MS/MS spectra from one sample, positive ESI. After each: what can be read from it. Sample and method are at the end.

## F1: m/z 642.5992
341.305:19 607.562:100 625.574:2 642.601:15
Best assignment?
Best ion formula, uncertain: C39H80NO5+. Eluted at 8.9 min.
Assigned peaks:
  m/z 642.601 precursor
  m/z 607.562 C39H75O4+ (H2O + NH3 lost)
  m/z 341.305 C21H41O3+

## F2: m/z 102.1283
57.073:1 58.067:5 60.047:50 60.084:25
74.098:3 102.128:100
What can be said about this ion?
Best ion formula, uncertain: C6H16N+. Eluted at 11.6 min.

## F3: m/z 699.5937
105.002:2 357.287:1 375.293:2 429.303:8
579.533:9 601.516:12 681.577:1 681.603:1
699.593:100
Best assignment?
Likely inorganic or metal-containing ion. Confidence 0.80. Eluted at 9.1 min.

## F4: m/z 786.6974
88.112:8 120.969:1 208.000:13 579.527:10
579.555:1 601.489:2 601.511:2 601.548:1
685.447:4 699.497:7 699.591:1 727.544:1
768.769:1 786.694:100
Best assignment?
Best ion formula, uncertain: C50H92NO5+. This scan alone may not settle the call. Eluted at 9.1 min.

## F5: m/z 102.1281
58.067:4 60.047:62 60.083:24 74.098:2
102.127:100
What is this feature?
Best ion formula, uncertain: C6H16N+. Eluted at 10.1 min.

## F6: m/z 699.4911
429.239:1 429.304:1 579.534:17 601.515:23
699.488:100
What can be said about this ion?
Ion C37H73NaO8P+, likely [M+Na]+ of C37H73O8P; structure open. Likely class: Glycerophospholipids. Confidence 0.80. Eluted at 11.2 min.
Assigned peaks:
  m/z 699.488 precursor
  m/z 601.515 C37H70NaO4+ (H3PO4 lost)
  m/z 579.534 C35H72NaO4+

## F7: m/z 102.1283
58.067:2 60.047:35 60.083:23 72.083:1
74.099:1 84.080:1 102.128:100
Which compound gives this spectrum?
Best ion formula, uncertain: C6H16N+. Eluted at 9.1 min.

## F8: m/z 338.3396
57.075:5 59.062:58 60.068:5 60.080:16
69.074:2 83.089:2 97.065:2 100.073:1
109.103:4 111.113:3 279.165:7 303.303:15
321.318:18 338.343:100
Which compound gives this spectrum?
Best ion formula, uncertain: C22H44NO+. This spectrum alone may not be enough to confirm it. Eluted at 8.8 min.

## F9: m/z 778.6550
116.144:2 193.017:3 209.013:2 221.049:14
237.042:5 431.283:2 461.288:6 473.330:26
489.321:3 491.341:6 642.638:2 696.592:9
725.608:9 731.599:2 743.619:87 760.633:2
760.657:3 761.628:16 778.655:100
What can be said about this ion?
Losses from the precursor: NH3 to 761.628, H2O + NH3 to 743.619. No confident formula. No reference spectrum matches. Eluted at 9.3 min.

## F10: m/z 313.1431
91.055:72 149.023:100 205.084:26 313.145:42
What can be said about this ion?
[M+H]+ of C19H20O4; probably Benzyl butyl phthalate, CCCCOC(=O)c1ccccc1C(=O)OCc1ccccc1 or a near isomer. Likely class: Benzene and substituted derivatives. Confidence 0.81. Eluted at 9.2 min.
Assigned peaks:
  m/z 313.145 precursor
  m/z 205.084 C12H13O3+
  m/z 149.023 C8H5O3+
  m/z 91.055 C7H7+
Chance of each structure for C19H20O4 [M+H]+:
  Benzyl butyl phthalate, CCCCOC(=O)c1ccccc1C(=O)OCc1ccccc1, p=45%
  something else, p=55%

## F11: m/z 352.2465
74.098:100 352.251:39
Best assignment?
The ion is C20H34NO4+. This scan alone may not settle the call. Eluted at 11.3 min.

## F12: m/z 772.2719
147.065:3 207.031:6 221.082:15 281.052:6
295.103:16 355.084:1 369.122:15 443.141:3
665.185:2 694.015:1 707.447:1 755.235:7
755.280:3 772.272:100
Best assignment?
Likely siloxane background ion. Confidence 0.95. Eluted at 9.1 min.

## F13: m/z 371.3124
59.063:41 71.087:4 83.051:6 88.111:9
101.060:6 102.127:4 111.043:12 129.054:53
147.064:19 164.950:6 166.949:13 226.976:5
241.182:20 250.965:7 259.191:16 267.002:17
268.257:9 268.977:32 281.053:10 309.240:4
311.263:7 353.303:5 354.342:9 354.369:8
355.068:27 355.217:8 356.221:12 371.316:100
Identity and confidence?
Small ions: 102.127 C6H16N+, 88.111 C5H14N+. No confident formula. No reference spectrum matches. Eluted at 8.8 min.

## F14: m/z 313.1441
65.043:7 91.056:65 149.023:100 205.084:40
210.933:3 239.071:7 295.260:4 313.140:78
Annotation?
[M+H]+ of C19H20O4; probably Benzyl butyl phthalate, CCCCOC(=O)c1ccccc1C(=O)OCc1ccccc1 or a near isomer. Likely class: Benzene and substituted derivatives. Confidence 0.81. Eluted at 8.8 min.
Assigned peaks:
  m/z 313.140 precursor
  m/z 239.071 C15H11O3+ (C4H10O lost)
  m/z 205.084 C12H13O3+
  m/z 149.023 C8H5O3+
Chance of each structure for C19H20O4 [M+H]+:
  Benzyl butyl phthalate, CCCCOC(=O)c1ccccc1C(=O)OCc1ccccc1, p=45%
  something else, p=55%

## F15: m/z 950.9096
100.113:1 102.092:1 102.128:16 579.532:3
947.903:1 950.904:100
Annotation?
Best ion formula, uncertain: C60H120NO6+. Confidence 0.77. Eluted at 10.9 min.
Assigned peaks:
  m/z 950.904 precursor
  m/z 579.532 C37H71O4+

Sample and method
Method: QTOF positive mode
Material: lipid standards
Run type: standard
Data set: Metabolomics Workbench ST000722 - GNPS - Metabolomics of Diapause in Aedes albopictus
Keywords: Metabolomics Workbench, ST000722, MS analysis
Accession: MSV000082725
